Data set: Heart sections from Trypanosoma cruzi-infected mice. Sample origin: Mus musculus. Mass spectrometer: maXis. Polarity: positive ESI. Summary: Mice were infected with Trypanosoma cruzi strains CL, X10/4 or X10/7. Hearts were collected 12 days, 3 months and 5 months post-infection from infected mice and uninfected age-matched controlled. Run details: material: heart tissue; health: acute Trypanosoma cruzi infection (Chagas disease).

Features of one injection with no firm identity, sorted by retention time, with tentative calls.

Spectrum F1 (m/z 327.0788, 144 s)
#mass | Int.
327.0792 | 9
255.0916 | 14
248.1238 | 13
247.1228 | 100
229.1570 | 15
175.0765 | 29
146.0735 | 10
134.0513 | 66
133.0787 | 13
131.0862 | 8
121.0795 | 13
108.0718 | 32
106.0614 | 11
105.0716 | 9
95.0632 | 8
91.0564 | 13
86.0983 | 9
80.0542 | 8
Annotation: Precursor loses SO3 to 247.1228. Small ions: 131.0862 C10H11+.

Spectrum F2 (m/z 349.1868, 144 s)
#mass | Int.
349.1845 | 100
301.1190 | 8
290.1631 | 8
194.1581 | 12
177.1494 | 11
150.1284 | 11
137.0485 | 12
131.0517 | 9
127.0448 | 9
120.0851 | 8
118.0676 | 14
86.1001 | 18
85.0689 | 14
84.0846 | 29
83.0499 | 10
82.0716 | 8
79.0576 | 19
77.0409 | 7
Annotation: Ion formula probably C14H30NaO8+. This ion alone may not settle the call. Much of the strong signal is not assigned to this ion.

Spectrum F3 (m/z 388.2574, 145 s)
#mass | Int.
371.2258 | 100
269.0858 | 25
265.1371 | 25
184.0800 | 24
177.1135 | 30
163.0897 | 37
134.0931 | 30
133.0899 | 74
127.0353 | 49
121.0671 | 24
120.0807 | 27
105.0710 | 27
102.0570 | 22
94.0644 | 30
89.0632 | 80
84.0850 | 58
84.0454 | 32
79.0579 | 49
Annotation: Ion formula probably C16H38NO9+. This scan alone may not settle the call. Much of the strong signal is not assigned to this ion.

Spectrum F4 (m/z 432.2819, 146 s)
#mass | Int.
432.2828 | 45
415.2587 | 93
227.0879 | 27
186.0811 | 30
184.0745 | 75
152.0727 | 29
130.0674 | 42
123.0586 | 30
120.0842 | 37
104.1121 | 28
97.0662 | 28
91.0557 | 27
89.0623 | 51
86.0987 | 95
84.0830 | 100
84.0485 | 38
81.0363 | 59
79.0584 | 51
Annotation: Small ions: 97.0662 C6H9O+.

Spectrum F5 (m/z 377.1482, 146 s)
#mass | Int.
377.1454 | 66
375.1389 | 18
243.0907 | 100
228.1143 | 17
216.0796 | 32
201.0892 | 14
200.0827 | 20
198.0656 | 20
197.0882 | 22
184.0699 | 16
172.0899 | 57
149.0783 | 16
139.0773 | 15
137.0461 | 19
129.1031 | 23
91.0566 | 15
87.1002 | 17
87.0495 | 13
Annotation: [M+H]+ of C17H20N4O6; best candidate, uncertain: Riboflavin, Cc1cc2nc3c(=O)[nH]c(=O)nc-3n(CC(O)C(O)C(O)CO)c2cc1C. Likely class: Pteridines and derivatives. (p = 0.58).
Annotated peaks: 228.1143 C13H14N3O+; 216.0796 C16H10N+; 200.0827 C11H10N3O+; 198.0656 C11H8N3O+; 197.0882 C4H13N4O5+; 129.1031 C6H13N2O+
Chance of each structure for C17H20N4O6 [M+H]+: Riboflavin, Cc1cc2nc3c(=O)[nH]c(=O)nc-3n(CC(O)C(O)C(O)CO)c2cc1C, p=0.58; Cc1ccc2c(nc3c(=O)[nH]c(=O)nc-3n2CC(O)C(O)C(O)CO)c1C, p=0.04; other, p=0.38

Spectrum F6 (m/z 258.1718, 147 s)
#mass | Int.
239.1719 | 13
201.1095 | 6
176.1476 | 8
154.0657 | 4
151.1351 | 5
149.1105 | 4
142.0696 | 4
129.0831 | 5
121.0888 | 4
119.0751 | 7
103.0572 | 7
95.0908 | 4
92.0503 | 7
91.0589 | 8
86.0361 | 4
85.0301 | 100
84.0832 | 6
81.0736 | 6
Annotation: Ion formula probably C13H24NO4+. (p = 0.54).
Annotated peaks: 92.0503 C6H6N+; 85.0301 C4H5O2+

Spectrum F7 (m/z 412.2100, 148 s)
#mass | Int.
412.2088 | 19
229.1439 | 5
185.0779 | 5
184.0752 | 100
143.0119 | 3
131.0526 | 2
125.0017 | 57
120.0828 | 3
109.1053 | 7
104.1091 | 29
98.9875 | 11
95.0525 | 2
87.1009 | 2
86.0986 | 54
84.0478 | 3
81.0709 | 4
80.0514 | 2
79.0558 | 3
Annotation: A weak lead: LPC 9:1;O, C17H34NO8P, [M+H]+. (p = 0.51).
Annotated peaks: 412.2088 C17H35NO8P+ (precursor); 229.1439 C12H21O4+

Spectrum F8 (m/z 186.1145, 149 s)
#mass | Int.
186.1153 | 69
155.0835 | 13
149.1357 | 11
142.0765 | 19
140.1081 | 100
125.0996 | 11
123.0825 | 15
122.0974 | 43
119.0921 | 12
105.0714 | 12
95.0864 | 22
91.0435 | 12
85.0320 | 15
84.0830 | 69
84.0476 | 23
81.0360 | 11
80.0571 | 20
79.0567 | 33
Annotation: Precursor loses CH2O2 to 140.1081, CH2O2 + H2O to 122.0974. Small ions: 122.0974 C8H12N+, 95.0864 C7H11+.
